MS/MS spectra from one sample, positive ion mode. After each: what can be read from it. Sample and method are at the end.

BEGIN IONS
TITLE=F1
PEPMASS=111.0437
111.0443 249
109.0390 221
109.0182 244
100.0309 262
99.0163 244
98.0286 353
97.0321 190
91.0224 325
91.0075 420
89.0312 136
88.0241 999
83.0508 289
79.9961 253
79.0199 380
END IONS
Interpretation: Tentative composition C6H7O2+. This ion alone may not settle the call. Some main peaks are unassigned, so the spectrum may be mixed. Eluted at 1.0 min.

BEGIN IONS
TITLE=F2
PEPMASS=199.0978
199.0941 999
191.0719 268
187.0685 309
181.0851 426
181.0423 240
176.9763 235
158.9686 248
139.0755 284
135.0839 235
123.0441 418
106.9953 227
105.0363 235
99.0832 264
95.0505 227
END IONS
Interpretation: Tentative composition C10H15O4+. Some main peaks are unassigned, so the spectrum may be mixed. Eluted at 1.4 min.

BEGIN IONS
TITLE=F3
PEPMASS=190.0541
190.0517 999 C7H12NO3S+ precursor
172.0422 85 C7H10NO2S+ (H2O lost)
163.0596 72
162.0566 190 C6H12NO2S+ (CO lost)
148.9832 18
146.0368 18
145.0489 32
144.0448 130
116.0495 31
115.0763 19 C6H11O2+ (CHNOS lost)
100.9026 20
99.0429 18 C5H7O2+ (C2H5NOS lost)
97.0106 18 C5H5S+ (C2H7NO3 lost)
89.0412 21 C4H9S+ (C3H3NO3 lost)
END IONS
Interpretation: Tentative composition C7H12NO3S+. Confidence 0.55. Eluted at 2.1 min.

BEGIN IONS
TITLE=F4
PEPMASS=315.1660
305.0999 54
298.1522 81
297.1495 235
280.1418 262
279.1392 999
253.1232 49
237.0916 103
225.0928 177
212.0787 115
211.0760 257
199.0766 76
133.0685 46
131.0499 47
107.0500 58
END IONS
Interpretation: Likely metal adduct ion. Confidence 0.55. Eluted at 2.8 min.

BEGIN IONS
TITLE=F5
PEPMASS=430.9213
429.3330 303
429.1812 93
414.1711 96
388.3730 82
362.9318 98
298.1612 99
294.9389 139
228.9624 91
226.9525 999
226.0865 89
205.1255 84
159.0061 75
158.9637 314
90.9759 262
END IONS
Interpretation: Likely inorganic or metal-containing ion. This scan alone may not settle the call. Confidence 0.78. Eluted at 9.7 min.

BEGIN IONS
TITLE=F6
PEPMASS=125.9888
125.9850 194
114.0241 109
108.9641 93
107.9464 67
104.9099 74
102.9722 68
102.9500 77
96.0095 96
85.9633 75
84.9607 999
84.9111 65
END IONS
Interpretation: Likely inorganic or metal-containing ion. Confidence 0.80. Eluted at 10.0 min.

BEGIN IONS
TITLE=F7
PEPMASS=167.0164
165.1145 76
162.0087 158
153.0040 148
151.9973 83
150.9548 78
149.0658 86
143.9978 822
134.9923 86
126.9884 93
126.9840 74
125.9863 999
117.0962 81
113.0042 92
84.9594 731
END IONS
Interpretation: Likely inorganic or metal-containing ion. This scan alone may not settle the call. Confidence 0.73. Eluted at 10.0 min.

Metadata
Source: Homo sapiens
Mass spectrometer: maXis
Method: maXis Impact, ESI positive
Material: phone surface swab
Extract: ethanol-water (1:1)
Time: 4 months after first collection (Time2)
Project: Trace detection 10 volunteers 4 months later Time2
